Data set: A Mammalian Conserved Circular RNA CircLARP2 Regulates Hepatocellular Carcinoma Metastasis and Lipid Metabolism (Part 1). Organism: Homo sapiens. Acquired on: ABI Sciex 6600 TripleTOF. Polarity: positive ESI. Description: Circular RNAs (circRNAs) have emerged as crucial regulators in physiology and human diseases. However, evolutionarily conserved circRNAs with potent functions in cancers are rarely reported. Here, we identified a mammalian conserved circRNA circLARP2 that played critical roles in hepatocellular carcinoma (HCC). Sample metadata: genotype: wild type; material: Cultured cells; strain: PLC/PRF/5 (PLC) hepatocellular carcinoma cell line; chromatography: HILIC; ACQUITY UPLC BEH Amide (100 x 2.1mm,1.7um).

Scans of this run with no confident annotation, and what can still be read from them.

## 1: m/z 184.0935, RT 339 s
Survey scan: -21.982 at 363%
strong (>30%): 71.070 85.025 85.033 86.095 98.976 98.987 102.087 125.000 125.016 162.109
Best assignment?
Composition C7H15NNaO3+; not identified further. Another ion of the same compound would help confirm this. Much of the strong signal is not assigned to this ion.

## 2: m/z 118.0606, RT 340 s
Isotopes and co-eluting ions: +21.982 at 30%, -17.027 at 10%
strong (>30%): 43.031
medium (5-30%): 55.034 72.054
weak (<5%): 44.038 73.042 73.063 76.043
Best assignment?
C3H8N3O2+; most likely C3H7N3O2 as [M+H]+. No structure assigned. Much of the strong signal is not assigned to this ion.

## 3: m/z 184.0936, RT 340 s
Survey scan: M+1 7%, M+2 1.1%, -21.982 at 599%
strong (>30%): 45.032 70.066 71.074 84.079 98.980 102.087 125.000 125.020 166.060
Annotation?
C7H15NNaO3+; most likely C7H15NO3 as [M+Na]+. No structure assigned. Class: Organonitrogen compounds. Another ion of the same compound would help confirm this. Estimated probability 0.76.
Fragment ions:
125.020: C4H6NaO3+
70.066: C4H8N+
45.032: C2H5O+

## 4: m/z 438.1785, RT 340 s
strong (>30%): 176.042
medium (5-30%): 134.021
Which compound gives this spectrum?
Formula candidates: C20H29N3O6P+ (95% of fragment height). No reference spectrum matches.

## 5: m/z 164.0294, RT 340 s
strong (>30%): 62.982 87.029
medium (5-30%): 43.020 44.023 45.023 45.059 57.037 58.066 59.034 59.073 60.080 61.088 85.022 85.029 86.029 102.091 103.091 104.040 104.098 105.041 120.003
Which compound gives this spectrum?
No confident formula. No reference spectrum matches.

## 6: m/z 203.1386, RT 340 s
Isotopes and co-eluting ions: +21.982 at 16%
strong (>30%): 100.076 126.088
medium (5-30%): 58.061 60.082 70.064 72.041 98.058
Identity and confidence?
[M+H]+ of C9H18N2O3; best candidate, uncertain: N-Acetylisoputreanine, CC(=O)NCCCNCCCC(=O)O. Class: Carboxylic acids and derivatives. Estimated probability 0.66.
Possible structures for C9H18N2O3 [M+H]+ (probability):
N-Acetylisoputreanine, CC(=O)NCCCNCCCC(=O)O (0.66)
other (0.34)
Fragment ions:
100.076: C5H10NO+
70.064: C4H8N+
60.082: C3H10N+

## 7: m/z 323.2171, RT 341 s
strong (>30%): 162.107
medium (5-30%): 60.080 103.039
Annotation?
Fragments with one fitting formula: 103.039 C4H7O3+, 60.080 C3H10N+. No confident formula. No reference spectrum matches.

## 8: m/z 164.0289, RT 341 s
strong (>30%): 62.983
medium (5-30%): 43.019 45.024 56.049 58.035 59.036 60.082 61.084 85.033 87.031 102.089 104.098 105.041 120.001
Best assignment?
No confident formula. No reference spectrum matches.
